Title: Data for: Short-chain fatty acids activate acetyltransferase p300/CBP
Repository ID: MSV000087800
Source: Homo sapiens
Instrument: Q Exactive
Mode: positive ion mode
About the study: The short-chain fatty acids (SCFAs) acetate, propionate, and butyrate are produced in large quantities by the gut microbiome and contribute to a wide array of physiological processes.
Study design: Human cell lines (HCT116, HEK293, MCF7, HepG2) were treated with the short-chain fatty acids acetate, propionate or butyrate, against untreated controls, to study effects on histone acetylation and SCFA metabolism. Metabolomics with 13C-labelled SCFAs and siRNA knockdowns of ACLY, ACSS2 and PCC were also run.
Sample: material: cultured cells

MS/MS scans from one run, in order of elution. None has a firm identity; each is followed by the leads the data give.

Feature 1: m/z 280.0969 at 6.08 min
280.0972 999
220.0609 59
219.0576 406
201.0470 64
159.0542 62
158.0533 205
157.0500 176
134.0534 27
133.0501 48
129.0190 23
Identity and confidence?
Ion formula probably C18H16OP+. What was isolated is the M+1 isotope of that ion.

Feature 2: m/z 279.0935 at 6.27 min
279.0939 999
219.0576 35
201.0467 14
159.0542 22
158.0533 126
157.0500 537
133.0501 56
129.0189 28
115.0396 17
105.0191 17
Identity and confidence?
Ion formula probably C18H16OP+.

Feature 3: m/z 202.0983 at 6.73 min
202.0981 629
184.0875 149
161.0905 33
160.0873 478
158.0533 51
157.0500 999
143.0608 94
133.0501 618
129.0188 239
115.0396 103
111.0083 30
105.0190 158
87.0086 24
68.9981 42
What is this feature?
Losses from the precursor: H2O to 184.0875, C2H2O to 160.0873. Fragments with one fitting formula: 160.0873 C9H10N3+, 143.0608 C9H7N2+. Formula: undetermined. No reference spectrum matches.

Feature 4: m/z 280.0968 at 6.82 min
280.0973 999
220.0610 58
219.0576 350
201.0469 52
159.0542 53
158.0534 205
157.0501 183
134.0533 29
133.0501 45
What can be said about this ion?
Ion formula probably C18H16OP+. What was isolated is the M+1 isotope of that ion.

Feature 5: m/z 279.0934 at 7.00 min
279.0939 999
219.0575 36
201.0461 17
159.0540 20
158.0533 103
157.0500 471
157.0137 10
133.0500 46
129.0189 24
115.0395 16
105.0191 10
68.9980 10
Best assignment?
Ion formula probably C18H16OP+.

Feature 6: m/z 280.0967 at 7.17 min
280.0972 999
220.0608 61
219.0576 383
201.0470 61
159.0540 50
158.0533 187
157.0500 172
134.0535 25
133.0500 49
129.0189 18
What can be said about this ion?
Ion formula probably C18H16OP+. What was isolated is the M+1 isotope of that ion.

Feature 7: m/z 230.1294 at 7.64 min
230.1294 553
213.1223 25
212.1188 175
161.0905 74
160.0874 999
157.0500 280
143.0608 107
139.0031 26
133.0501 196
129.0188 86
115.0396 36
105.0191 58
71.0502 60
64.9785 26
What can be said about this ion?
Ion formula probably C13H16N3O+. Estimated probability 0.51.
Assigned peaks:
230.1294 precursor
212.1188 C13H14N3+
160.0874 C9H10N3+
143.0608 C9H7N2+
71.0502 C4H7O+

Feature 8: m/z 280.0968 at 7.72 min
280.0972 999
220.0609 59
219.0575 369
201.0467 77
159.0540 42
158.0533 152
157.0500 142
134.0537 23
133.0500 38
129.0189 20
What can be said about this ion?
Ion formula probably C18H16OP+. What was isolated is the M+1 isotope of that ion.

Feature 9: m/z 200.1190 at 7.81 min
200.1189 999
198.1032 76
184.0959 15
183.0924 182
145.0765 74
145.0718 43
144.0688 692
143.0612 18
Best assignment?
[M+H]+ of C12H13N3; best candidate, uncertain: N-(propan-2-ylideneamino)quinolin-2-amine, CC(C)=NNc1ccc2ccccc2n1. Estimated probability 0.61.
Ranked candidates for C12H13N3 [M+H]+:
N-(propan-2-ylideneamino)quinolin-2-amine, CC(C)=NNc1ccc2ccccc2n1 0.61
N-(propan-2-ylideneamino)quinolin-8-amine, CC(C)=NNc1cccc2cccnc12 0.11
other 0.28
Assigned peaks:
200.1189 precursor
183.0924 C12H11N2+
145.0765 C9H9N2+
144.0688 C9H8N2+•

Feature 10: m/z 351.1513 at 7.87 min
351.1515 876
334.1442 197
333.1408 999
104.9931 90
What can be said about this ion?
Losses from the precursor: H2O to 333.1408. Candidate ion formulas, none certain: C21H20FN2O2+, score 0.20. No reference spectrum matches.

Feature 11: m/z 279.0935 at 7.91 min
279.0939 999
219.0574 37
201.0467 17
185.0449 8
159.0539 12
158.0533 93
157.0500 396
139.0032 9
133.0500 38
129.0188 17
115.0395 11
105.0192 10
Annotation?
Ion formula probably C18H16OP+.

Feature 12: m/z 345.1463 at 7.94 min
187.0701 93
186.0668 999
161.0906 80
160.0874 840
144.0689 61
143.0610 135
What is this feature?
Ion C19H17N6O+, likely [M+H]+ of C19H16N6O; structure open. Estimated probability 0.80.
Ranked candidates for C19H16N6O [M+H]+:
1,3-bis[(E)-1H-indol-3-ylmethylideneamino]urea, O=C(NN=Cc1c[nH]c2ccccc12)NN=Cc1c[nH]c2ccccc12 0.23
O=C(NNc1cccc2cccnc12)NNc1cccc2cccnc12 (in silico) 0.04
O=C(NNc1ccc2ccccc2n1)NNc1ccc2ccccc2n1 (in silico) 0.04
other 0.69
Assigned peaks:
186.0668 C10H8N3O+
160.0874 C9H10N3+
143.0610 C9H7N2+

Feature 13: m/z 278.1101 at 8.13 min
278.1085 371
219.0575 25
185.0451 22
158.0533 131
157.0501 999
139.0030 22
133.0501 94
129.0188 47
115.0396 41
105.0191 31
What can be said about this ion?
Formula: undetermined. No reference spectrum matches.

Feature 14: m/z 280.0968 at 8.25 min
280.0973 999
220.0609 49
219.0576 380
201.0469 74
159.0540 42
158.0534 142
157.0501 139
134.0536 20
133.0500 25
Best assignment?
Ion formula probably C18H16OP+. What was isolated is the M+1 isotope of that ion.

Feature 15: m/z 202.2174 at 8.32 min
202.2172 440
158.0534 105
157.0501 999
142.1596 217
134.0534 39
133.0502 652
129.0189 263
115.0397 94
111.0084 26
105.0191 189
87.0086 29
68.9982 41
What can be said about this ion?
Ion formula probably C12H28NO+. This scan alone may not settle the call. Some main peaks are unassigned, so the spectrum may be mixed.

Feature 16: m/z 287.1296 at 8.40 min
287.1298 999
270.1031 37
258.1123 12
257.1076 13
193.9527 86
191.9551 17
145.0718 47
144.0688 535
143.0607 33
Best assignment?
Ion formula probably C18H15N4+. Estimated probability 0.64.
Assigned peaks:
287.1298 precursor
270.1031 C18H12N3+
144.0688 C9H8N2+•
143.0607 C9H7N2+

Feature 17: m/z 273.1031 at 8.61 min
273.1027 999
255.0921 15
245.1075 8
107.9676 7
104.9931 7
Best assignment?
Ion C18H13N2O+, likely [M+H]+ of C18H12N2O; structure open. This scan alone may not settle the call. Estimated probability 0.80.
Ranked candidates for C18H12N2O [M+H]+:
3-(quinolin-2-ylmethylidene)-1H-indol-2-one, O=C1Nc2ccccc2C1=Cc1ccc2ccccc2n1 0.24
other 0.76
Assigned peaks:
273.1027 precursor
255.0921 C18H11N2+
245.1075 C17H13N2+

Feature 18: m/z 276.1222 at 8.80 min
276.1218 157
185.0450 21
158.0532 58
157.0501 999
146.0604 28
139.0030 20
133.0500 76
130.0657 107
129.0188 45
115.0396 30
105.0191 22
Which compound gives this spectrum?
Ion formula probably C13H19NNaO4+. Estimated probability 0.63.
Assigned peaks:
276.1218 precursor
130.0657 C9H8N+

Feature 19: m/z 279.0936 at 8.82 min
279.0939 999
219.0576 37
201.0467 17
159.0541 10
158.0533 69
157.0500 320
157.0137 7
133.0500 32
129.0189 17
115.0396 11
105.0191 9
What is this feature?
Ion formula probably C18H16OP+.

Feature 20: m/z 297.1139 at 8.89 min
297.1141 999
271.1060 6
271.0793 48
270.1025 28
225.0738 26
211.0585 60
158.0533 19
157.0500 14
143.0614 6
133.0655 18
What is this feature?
Losses from the precursor: HCN to 270.1025. Fragments with one fitting formula: 143.0614 C9H7N2+. Formula: undetermined. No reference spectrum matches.

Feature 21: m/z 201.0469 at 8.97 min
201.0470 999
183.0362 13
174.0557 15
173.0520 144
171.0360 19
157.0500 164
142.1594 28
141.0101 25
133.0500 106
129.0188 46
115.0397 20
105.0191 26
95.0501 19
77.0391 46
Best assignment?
Ion formula probably C12H10OP+. This scan alone may not settle the call.

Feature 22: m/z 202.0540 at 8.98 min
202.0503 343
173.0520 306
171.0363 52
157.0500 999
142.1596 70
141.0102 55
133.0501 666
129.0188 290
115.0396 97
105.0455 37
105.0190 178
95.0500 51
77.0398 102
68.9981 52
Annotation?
Fragments with one fitting formula: 115.0396 C5H7O3+, 95.0500 C6H7O+. Formula: undetermined. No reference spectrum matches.

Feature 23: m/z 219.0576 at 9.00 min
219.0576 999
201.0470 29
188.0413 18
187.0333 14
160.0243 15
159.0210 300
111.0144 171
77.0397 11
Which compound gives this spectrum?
Ion formula probably C12H12O2P+.

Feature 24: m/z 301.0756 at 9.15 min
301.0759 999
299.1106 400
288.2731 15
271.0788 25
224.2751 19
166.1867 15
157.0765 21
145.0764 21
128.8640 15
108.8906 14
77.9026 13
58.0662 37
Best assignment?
Ion formula probably C18H15NaOP+. This ion alone may not settle the call.

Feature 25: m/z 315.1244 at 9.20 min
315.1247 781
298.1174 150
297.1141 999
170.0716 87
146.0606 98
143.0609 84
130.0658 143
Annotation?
Ion C19H15N4O+, likely [M+H]+ of C19H14N4O; structure open. Estimated probability 0.83.
Ranked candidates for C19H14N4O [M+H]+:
O=C(NNc1ccc2ccccc2n1)c1ccc2ccccc2n1 (in silico) 0.16
other 0.84
Assigned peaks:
315.1247 precursor
297.1141 C19H13N4+
170.0716 C10H8N3+
146.0606 C9H8NO+
143.0609 C9H7N2+
130.0658 C9H8N+

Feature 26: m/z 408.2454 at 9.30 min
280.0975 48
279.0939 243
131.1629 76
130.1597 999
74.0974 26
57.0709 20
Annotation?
Fragments with one fitting formula: 130.1597 C8H20N+. Candidate ion formulas, none certain: C25H31FN3O+, score 0.29. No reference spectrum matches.

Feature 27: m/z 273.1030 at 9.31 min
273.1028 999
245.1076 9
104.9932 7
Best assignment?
Ion formula probably C18H13N2O+. Estimated probability 0.57.
Assigned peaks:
273.1028 precursor
245.1076 C17H13N2+

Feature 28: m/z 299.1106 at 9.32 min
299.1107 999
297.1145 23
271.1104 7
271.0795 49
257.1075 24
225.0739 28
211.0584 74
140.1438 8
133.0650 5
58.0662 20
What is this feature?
[M+Na]+ of C12H20O7, probably Triethyl citrate, CCOC(=O)CC(O)(CC(=O)OCC)C(=O)OCC. Estimated probability 0.88.
Ranked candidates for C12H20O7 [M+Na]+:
Triethyl citrate, CCOC(=O)CC(O)(CC(=O)OCC)C(=O)OCC 0.88
other 0.12
Assigned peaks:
299.1107 precursor
271.0795 C10H16NaO7+
225.0739 C9H14NaO5+
211.0584 C8H12NaO5+
133.0650 C9H9O+

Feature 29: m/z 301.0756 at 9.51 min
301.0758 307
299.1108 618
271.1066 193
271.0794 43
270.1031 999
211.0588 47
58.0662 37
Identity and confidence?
Ion formula probably C18H15NaOP+. This ion alone may not settle the call.
